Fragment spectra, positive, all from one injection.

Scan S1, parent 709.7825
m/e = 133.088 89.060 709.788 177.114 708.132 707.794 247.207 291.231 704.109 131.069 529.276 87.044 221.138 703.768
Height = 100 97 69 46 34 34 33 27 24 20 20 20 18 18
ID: By mass alone: 89.060 C4H9O2+, 87.044 C4H7O2+. Often a marker: 89.060 (polyethylene glycol unit); isomers are possible. Retention 6.1 min.

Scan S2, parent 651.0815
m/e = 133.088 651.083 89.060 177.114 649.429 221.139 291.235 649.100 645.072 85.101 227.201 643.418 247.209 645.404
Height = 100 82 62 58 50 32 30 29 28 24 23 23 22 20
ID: By mass alone: 89.060 C4H9O2+, 85.101 C6H13+. Often a marker: 89.060 (polyethylene glycol unit); isomers are possible. Retention 6.1 min.

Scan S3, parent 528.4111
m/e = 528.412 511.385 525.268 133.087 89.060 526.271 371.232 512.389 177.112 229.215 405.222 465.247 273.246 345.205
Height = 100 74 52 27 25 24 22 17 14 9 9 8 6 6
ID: Ion C26H58NO9+, likely [M+NH4]+ of C26H54O9; structure open. Retention 5.9 min.

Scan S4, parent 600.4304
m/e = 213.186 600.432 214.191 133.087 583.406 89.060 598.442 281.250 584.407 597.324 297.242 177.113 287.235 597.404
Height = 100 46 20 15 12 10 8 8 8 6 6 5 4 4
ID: Ion C29H62NO11+, likely [M+NH4]+ of C29H58O11; structure open. Retention 5.9 min.

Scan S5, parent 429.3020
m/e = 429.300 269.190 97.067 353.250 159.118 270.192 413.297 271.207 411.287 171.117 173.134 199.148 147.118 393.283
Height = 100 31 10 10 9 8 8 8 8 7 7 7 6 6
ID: Composition C27H41O4+; not identified further. A better scan would help confirm this. Retention 6.0 min.

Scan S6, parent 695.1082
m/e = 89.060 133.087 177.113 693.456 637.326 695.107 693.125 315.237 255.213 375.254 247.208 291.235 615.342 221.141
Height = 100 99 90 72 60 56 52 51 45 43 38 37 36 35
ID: By mass alone: 89.060 C4H9O2+. Often a marker: 89.060 (polyethylene glycol unit); isomers are possible. Retention 6.1 min.

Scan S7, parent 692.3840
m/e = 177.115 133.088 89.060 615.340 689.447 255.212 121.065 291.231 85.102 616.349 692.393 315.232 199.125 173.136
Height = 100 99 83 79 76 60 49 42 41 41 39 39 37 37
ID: Tentative composition C33H58NO14+. A better scan would help confirm this. (p = 0.73). Retention 6.1 min.
Peak formulas, by exact mass: m/z 85.102 C6H13+ | m/z 89.060 C4H9O2+ | m/z 121.065 C8H9O+ | m/z 177.115 C11H15NO+• | m/z 255.212 C19H27+ | m/z 291.231 C19H31O2+ | m/z 315.232 C21H31O2+ | m/z 615.340 C31H51O12+ loss of C2H7NO2 | m/z 616.349 C27H54NO14+ loss of C6H4

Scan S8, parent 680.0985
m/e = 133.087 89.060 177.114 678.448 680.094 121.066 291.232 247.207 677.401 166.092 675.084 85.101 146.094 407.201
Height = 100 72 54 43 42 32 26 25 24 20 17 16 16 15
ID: By mass alone: 89.060 C4H9O2+, 85.101 C6H13+. Often a marker: 89.060 (polyethylene glycol unit); isomers are possible. Retention 6.1 min.

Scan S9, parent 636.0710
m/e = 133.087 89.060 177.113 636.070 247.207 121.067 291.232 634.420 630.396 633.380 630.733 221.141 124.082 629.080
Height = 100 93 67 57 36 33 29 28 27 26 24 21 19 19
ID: By mass alone: 89.060 C4H9O2+. Often a marker: 89.060 (polyethylene glycol unit); isomers are possible. Retention 6.1 min.

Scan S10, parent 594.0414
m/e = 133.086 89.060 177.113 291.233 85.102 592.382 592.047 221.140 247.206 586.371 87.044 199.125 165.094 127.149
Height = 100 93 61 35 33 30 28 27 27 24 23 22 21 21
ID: By mass alone: 127.149 C9H19+, 89.060 C4H9O2+, 87.044 C4H7O2+, 85.102 C6H13+. Often a marker: 89.060 (polyethylene glycol unit); isomers are possible. Retention 6.1 min.

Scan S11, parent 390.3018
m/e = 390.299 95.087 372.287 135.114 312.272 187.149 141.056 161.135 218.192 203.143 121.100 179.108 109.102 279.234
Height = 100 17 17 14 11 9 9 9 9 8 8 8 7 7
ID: Composition C24H40NO3+; not identified further. A better scan would help confirm this. Retention 6.0 min.

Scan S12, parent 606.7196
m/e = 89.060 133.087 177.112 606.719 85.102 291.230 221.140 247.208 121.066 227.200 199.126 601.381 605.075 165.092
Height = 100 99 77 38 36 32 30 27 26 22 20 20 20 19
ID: By mass alone: 121.066 C8H9O+, 89.060 C4H9O2+. Often a marker: 89.060 (polyethylene glycol unit); isomers are possible. Retention 6.1 min.

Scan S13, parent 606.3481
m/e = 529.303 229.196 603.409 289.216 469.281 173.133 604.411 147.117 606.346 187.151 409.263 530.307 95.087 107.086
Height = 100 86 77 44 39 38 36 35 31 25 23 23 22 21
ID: Tentative composition C29H52NO12+. A better scan would help confirm this. (p = 0.81). Retention 5.9 min.
Peak formulas, by exact mass: m/z 107.086 C8H11+ | m/z 147.117 C11H15+ | m/z 173.133 C13H17+ | m/z 229.196 C17H25+ | m/z 289.216 C19H29O2+ | m/z 469.281 C25H41O8+ | m/z 606.346 C29H52NO12+ precursor

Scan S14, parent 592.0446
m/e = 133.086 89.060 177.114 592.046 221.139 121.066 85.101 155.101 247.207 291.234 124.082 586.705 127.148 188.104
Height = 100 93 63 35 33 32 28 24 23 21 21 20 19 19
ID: By mass alone: 127.148 C9H19+, 89.060 C4H9O2+, 85.101 C6H13+. Often a marker: 89.060 (polyethylene glycol unit); isomers are possible. Retention 6.1 min.

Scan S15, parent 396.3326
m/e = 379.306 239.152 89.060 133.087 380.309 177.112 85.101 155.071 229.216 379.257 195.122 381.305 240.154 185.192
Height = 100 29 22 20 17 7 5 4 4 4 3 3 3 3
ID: Ion C20H46NO6+, likely [M+NH4]+ of C20H42O6; structure open. Class: Organooxygen compounds. A better scan would help confirm this. (p = 0.90). Retention 5.9 min.
Peak formulas, by exact mass: m/z 85.101 C6H13+ | m/z 89.060 C4H9O2+ | m/z 155.071 C8H11O3+ | m/z 177.112 C8H17O4+ | m/z 379.306 C20H43O6+ loss of NH3
Candidates for C20H42O6 [M+NH4]+, with the chance of each: 0.40 2-[2-[2-[2-(2-decoxyethoxy)ethoxy]ethoxy]ethoxy]ethanol, CCCCCCCCCCOCCOCCOCCOCCOCCO | 0.07 CCCCCCC(C)CCOCCOCCOCCOCCOCCO | 0.06 CCC(C)CCCCCCOCCOCCOCCOCCOCCO | 0.04 CC(C)CCCC(C)CCOCCOCCOCCOCCOCCO | 0.03 CC(C)CCCCCCCOCCOCCOCCOCCOCCO | 0.40 something else

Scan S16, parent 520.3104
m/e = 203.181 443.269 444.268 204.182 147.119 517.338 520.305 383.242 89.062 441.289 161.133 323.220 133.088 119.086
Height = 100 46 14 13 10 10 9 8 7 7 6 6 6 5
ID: Tentative composition C25H46NO10+. Retention 6.1 min.

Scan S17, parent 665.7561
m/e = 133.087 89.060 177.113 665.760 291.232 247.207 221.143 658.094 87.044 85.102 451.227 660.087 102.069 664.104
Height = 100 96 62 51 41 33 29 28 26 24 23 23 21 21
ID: By mass alone: 89.060 C4H9O2+, 87.044 C4H7O2+. Often a marker: 89.060 (polyethylene glycol unit); isomers are possible. Retention 6.1 min.

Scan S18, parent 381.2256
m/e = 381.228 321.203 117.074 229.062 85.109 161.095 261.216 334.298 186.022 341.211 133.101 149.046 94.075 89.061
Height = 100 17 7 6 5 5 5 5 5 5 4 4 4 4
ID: Losses from the precursor: C2H4O2 to 321.203. Retention 6.1 min.

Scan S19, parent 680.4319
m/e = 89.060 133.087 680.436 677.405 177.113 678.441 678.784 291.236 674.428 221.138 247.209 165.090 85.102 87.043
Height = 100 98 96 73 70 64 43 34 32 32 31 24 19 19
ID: By mass alone: 89.060 C4H9O2+, 87.043 C4H7O2+. Often a marker: 89.060 (polyethylene glycol unit); isomers are possible. Retention 6.1 min.

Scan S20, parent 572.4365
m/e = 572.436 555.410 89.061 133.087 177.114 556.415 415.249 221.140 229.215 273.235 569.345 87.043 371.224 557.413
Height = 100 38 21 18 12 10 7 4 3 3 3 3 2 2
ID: Tentative composition C28H62NO10+. (p = 0.82). Retention 5.9 min.
Peak formulas, by exact mass: m/z 87.043 C4H7O2+ | m/z 89.061 C4H9O2+ | m/z 177.114 C11H15NO+• | m/z 221.140 C13H19NO2+• | m/z 229.215 C14H29O2+ | m/z 555.410 C28H59O10+ loss of NH3 | m/z 572.436 C28H62NO10+ precursor

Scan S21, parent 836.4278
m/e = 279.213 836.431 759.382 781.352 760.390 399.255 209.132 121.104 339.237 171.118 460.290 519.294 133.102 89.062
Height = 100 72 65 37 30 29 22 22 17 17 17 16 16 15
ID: Tentative composition C39H66NO18+. Another ion of the same compound would help confirm this. Retention 6.0 min.

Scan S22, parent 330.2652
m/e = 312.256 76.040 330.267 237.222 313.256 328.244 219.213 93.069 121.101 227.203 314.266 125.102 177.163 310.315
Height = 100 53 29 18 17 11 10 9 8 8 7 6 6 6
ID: Composition C18H36NO4+; not identified further. A better scan would help confirm this. Retention 6.0 min.

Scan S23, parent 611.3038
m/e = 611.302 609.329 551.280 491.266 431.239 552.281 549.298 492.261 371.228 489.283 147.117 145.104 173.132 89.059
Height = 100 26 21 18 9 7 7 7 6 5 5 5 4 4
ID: Tentative composition C29H48NaO12+. A better scan would help confirm this. (p = 0.81). Retention 5.9 min.
Peak formulas, by exact mass: m/z 89.059 C4H9O2+ | m/z 147.117 C11H15+ | m/z 173.132 C13H17+ | m/z 371.228 C16H35O9+ | m/z 431.239 C23H36NaO6+ | m/z 491.266 C27H39O8+ | m/z 551.280 C27H44NaO10+ loss of C2H4O2 | m/z 611.302 C29H48NaO12+ precursor

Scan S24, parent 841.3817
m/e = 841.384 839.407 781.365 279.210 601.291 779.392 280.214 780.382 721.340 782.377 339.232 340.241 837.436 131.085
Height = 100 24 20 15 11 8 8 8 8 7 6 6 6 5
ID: Tentative composition C41H54N8NaO10+. A better scan would help confirm this. (p = 0.79). Retention 6.0 min.
Peak formulas, by exact mass: m/z 131.085 C10H11+ | m/z 279.210 C21H27+ | m/z 340.241 C13H31N7NaO2+ | m/z 841.384 C41H54N8NaO10+ precursor

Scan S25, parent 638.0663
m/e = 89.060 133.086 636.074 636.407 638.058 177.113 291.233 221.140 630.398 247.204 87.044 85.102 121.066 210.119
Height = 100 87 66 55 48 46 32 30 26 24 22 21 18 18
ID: By mass alone: 89.060 C4H9O2+, 87.044 C4H7O2+. Often a marker: 89.060 (polyethylene glycol unit); isomers are possible. Retention 6.1 min.

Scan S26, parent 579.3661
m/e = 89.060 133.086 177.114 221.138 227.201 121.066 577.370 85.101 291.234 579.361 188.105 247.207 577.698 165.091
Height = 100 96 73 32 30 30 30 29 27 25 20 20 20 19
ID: By mass alone: 89.060 C4H9O2+, 85.101 C6H13+. Often a marker: 89.060 (polyethylene glycol unit); isomers are possible. Retention 6.1 min.

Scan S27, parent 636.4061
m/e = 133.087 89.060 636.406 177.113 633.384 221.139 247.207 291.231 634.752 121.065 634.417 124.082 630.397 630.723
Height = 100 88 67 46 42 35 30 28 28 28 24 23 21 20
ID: By mass alone: 121.065 C8H9O+, 89.060 C4H9O2+. Often a marker: 89.060 (polyethylene glycol unit); isomers are possible. Retention 6.1 min.

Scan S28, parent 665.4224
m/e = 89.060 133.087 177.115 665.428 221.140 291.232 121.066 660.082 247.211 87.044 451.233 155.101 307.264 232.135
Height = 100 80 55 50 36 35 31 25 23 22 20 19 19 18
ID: By mass alone: 89.060 C4H9O2+, 87.044 C4H7O2+. Often a marker: 89.060 (polyethylene glycol unit); isomers are possible. Retention 6.1 min.

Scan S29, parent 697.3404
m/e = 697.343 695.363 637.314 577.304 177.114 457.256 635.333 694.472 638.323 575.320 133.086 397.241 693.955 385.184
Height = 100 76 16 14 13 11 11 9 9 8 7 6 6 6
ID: Tentative composition C33H54NaO14+. A better scan would help confirm this. Retention 6.0 min.

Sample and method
Sample origin: Homo sapiens
Acquired on: maXis
Study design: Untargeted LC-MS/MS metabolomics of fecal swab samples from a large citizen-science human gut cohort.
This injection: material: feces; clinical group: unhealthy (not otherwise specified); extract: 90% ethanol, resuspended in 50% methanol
Study: AmericanGut3K dataset
